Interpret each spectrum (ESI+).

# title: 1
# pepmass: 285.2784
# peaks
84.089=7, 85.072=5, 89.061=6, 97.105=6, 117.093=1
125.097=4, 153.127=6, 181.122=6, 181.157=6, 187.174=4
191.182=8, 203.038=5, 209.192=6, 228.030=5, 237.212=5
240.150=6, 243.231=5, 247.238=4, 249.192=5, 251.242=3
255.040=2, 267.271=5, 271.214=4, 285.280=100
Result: Ion formula probably C18H37O2+. This scan alone may not settle the call. It comes off at 244 s.

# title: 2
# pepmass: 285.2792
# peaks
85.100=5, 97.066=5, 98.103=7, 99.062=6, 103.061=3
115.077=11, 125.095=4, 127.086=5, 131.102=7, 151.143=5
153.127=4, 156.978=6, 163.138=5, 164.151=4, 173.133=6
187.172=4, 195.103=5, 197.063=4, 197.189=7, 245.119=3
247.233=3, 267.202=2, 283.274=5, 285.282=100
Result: Ion formula probably C18H37O2+. This scan alone may not settle the call. It comes off at 267 s.

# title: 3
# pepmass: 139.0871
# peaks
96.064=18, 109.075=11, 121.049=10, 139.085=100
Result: Composition C7H11N2O+; not identified further. This scan alone may not settle the call. It comes off at 257 s.

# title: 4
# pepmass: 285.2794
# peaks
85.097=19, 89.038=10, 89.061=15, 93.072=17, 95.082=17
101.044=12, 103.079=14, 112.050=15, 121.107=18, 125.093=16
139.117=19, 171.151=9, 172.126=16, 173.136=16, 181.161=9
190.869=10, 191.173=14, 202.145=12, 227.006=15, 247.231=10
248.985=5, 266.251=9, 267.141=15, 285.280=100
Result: Ion formula probably C18H37O2+. This scan alone may not settle the call. Much of the strong signal is not assigned to this ion. It comes off at 277 s.

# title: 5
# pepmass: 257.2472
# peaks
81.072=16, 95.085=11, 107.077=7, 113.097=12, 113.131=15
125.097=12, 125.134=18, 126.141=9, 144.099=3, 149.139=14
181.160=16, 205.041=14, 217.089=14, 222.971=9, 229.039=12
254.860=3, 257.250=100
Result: Ion formula probably C16H33O2+. It comes off at 250 s.

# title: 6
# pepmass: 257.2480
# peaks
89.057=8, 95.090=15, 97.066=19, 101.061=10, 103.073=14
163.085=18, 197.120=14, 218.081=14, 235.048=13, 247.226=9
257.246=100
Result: Ion formula probably C16H33O2+. It comes off at 246 s.

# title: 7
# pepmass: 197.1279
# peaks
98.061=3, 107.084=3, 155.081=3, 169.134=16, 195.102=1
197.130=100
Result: C10H17N2O2+; most likely C10H16N2O2 as [M+H]+. No structure assigned. (p = 0.87). It comes off at 268 s.
Assigned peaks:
- 98.061 C5H8NO+ (C5H9NO lost)
- 107.084 C8H11+ (C2H6N2O2 lost)
- 155.081 C7H11N2O2+ (C3H6 lost)
- 169.134 C9H17N2O+ (CO lost)
- 197.130 C10H17N2O2+ (precursor)

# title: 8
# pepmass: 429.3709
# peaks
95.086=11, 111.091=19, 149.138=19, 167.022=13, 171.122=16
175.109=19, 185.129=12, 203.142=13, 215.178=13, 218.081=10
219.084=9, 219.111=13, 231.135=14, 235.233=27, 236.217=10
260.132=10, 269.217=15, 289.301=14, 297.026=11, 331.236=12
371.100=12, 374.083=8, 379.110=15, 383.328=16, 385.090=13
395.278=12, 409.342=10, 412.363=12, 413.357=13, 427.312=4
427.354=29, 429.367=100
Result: Precursor loses C2H6O to 383.328. Low-mass fragments fit 149.138 C5H17N4O+, 95.086 C7H11+. It comes off at 287 s.

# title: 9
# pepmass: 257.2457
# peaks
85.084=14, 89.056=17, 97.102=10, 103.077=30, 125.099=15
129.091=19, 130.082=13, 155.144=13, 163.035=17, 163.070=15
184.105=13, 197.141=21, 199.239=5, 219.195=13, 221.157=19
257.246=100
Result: Ion formula probably C16H33O2+. This scan alone may not settle the call. It comes off at 248 s.

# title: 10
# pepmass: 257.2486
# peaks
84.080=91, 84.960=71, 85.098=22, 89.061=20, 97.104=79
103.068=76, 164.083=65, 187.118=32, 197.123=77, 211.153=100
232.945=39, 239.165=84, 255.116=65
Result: Low-mass fragments fit 89.061 C4H9O2+. It comes off at 282 s.

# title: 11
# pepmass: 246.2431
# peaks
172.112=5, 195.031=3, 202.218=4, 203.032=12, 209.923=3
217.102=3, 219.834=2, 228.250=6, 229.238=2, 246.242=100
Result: Ion formula probably C14H32NO2+. This scan alone may not settle the call. It comes off at 243 s.

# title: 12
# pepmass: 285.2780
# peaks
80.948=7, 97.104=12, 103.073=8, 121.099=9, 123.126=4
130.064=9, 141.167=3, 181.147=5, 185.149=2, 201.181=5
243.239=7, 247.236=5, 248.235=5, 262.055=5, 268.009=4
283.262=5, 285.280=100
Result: Ion formula probably C18H37O2+. This scan alone may not settle the call. It comes off at 287 s.

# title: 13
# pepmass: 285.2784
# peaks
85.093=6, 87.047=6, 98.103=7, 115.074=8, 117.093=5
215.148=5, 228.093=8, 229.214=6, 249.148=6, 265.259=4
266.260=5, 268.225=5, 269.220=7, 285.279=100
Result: Ion formula probably C18H37O2+. This scan alone may not settle the call. It comes off at 281 s.

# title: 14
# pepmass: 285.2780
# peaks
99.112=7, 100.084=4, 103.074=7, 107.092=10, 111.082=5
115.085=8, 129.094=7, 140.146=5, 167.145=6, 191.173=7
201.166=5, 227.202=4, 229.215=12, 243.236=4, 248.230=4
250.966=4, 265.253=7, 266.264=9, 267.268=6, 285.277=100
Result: Ion formula probably C18H37O2+. It comes off at 232 s.

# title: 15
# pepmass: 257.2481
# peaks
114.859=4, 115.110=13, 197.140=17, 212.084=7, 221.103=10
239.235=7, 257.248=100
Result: Ion formula probably C16H33O2+. This scan alone may not settle the call. It comes off at 283 s.

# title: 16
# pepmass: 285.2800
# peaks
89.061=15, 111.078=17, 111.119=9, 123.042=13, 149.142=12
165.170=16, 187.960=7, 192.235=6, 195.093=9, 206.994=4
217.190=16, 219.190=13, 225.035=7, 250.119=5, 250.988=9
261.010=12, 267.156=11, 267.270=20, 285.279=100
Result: Ion formula probably C18H37O2+. This scan alone may not settle the call. It comes off at 238 s.

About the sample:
Mass spectrometer: maXis
Study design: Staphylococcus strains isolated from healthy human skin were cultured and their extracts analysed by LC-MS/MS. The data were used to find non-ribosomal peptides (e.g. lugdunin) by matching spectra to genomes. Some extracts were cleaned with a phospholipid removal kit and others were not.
Run type: blank
Study: Staphylococcus healthy skin isolates
